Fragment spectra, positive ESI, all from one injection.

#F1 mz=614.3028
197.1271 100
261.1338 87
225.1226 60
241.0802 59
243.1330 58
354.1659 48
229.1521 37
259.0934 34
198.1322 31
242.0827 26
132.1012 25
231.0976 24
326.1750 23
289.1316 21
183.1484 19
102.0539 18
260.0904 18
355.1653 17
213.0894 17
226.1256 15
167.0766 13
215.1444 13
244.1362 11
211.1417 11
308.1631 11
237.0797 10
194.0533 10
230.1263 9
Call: Tentative composition C27H44N5O11+. A better scan would help confirm this. It comes off at 369 s.
Peak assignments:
- 102.0539 C4H8NO2+
- 132.1012 C6H14NO2+
- 183.1484 C10H19N2O+
- 197.1271 C10H17N2O2+
- 211.1417 C9H17N5O+•
- 213.0894 C14H13O2+
- 225.1226 C11H17N2O3+
- 241.0802 C10H13N2O5+
- 243.1330 C11H19N2O4+
- 259.0934 C13H13N3O3+•
- 260.0904 C14H14NO4+
- 261.1338 C13H17N4O2+
- 289.1316 C19H17N2O+
- 308.1631 C20H22NO2+
- 326.1750 C20H24NO3+

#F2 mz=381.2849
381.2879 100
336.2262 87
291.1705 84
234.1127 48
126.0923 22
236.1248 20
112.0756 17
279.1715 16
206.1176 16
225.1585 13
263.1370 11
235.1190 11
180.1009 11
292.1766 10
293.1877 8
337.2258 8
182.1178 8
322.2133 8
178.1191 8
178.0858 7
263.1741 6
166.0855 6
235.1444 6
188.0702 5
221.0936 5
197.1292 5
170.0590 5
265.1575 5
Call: Losses from the precursor: C2H7N to 336.2262. By mass alone: 112.0756 C6H10NO+. No formula scored well. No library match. It comes off at 786 s.

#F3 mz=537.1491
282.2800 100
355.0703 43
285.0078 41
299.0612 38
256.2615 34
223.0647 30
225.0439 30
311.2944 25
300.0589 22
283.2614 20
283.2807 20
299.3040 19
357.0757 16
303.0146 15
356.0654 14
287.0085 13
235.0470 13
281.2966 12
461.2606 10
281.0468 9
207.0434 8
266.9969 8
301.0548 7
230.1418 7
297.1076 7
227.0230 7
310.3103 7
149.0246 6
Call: Likely siloxane background ion. It comes off at 580 s.

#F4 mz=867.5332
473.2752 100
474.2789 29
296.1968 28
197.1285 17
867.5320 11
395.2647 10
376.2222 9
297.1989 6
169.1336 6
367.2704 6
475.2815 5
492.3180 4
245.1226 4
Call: C45H71N8O9+; most likely C45H70N8O9 as [M+H]+. No structure assigned. It comes off at 320 s.
Peak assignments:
- 169.1336 C9H17N2O+
- 197.1285 C10H17N2O2+
- 245.1226 C9H17N4O4+
- 867.5320 precursor

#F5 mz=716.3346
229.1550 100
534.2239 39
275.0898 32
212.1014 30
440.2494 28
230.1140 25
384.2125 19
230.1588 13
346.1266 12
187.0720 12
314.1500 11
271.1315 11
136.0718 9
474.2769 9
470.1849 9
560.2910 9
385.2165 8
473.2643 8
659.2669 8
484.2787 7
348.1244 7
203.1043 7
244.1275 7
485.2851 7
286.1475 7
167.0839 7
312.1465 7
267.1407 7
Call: Tentative formulas, best first: C34H51N3NaO12+ (92% of fragment height). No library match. It comes off at 362 s.

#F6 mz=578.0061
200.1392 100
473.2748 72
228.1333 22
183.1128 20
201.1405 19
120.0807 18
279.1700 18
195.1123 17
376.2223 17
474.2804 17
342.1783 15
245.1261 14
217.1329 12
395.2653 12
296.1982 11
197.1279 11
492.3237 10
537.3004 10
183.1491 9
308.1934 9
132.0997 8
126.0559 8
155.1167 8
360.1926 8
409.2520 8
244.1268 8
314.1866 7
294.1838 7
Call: By mass alone: 120.0807 C8H10N+. Commonly read as 120.0807 (phenylalanine immonium), though other structures fit. No formula scored well. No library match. It comes off at 331 s.

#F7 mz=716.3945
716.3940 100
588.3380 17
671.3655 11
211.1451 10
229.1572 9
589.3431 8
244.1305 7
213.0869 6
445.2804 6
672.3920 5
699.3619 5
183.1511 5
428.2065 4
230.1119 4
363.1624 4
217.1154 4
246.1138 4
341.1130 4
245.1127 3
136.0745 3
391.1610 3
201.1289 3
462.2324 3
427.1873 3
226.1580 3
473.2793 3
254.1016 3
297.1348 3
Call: Tentative composition C33H55N7NaO9+. Another ion of the same compound would help confirm this. It comes off at 347 s.
Peak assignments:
- 136.0745 C8H10NO+
- 226.1580 C16H20N+
- 229.1572 C16H21O+
- 427.1873 C15H28N6NaO7+
- 588.3380 C30H46N5O7+
- 716.3940 precursor

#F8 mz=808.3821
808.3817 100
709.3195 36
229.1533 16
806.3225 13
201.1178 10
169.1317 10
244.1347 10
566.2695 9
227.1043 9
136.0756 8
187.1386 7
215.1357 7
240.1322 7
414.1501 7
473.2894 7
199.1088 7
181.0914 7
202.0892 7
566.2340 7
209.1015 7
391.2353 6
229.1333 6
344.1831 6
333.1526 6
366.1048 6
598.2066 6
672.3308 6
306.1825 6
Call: Tentative composition C38H55N7NaO11+. Another ion of the same compound would help confirm this. It comes off at 360 s.
Peak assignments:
- 136.0756 C8H10NO+
- 181.0914 C4H13N4O4+
- 199.1088 C12H16NaO+
- 215.1357 C8H20N2NaO3+
- 227.1043 C13H13N3O+•
- 229.1333 C14H17N2O+
- 229.1533 C11H21N2O3+
- 598.2066 C26H33N5NaO10+
- 808.3817 precursor

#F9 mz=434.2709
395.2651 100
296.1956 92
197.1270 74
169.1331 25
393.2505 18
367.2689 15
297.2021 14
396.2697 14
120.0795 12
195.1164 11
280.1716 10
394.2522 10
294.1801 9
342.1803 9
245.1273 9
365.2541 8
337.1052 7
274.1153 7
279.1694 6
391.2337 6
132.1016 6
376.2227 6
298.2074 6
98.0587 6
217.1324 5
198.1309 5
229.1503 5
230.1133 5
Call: By mass alone: 169.1331 C9H17N2O+, 132.1016 C6H14NO2+. No formula scored well. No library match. It comes off at 320 s.

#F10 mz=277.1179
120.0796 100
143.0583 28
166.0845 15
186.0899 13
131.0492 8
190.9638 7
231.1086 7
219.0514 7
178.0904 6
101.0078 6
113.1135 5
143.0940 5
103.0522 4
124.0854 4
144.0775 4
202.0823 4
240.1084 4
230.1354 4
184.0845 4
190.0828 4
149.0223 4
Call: Tentative composition C14H17N2O4+. Class: Carboxylic acids and derivatives. It comes off at 340 s.
Possible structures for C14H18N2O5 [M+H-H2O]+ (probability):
- Glutamylphenylalanine, NC(CCC(=O)NC(Cc1ccccc1)C(=O)O)C(=O)O 0.26
- something else 0.74
Peak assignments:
- 120.0796 C8H10N+
- 131.0492 C9H7O+
- 149.0223 C8H5O3+
- 166.0845 C9H12NO2+
- 186.0899 C12H12NO+ (loss of C2H5NO3)

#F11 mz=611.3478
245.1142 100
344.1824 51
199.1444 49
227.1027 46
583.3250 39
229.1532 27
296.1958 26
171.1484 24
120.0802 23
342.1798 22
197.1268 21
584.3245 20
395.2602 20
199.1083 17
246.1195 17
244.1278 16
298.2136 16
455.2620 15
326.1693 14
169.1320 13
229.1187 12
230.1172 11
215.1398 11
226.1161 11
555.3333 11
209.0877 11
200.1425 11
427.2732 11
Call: By mass alone: 171.1484 C9H19N2O+, 120.0802 C8H10N+. Commonly read as 120.0802 (phenylalanine immonium), though other structures fit. No formula scored well. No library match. It comes off at 310 s.

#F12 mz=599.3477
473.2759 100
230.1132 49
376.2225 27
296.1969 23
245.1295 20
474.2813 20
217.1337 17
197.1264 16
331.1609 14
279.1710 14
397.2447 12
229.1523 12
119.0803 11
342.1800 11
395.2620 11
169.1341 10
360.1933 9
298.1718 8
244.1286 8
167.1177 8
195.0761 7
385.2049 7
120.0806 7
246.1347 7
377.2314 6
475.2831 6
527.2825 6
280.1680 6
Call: By mass alone: 167.1177 C9H15N2O+, 120.0806 C8H10N+, 119.0803 C4H11N2O2+. No formula scored well. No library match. It comes off at 314 s.

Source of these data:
Organism or sample type: Cutibacterium acnes
Mass spectrometer: maXis
This injection: material: culture supernatant; treatment: monoculture; extract: methanol-water (4:1); strain: KPA171202; time: day 10; medium: BHI broth, anaerobic
Dataset: C.acnes and S.aureus BHI coculture
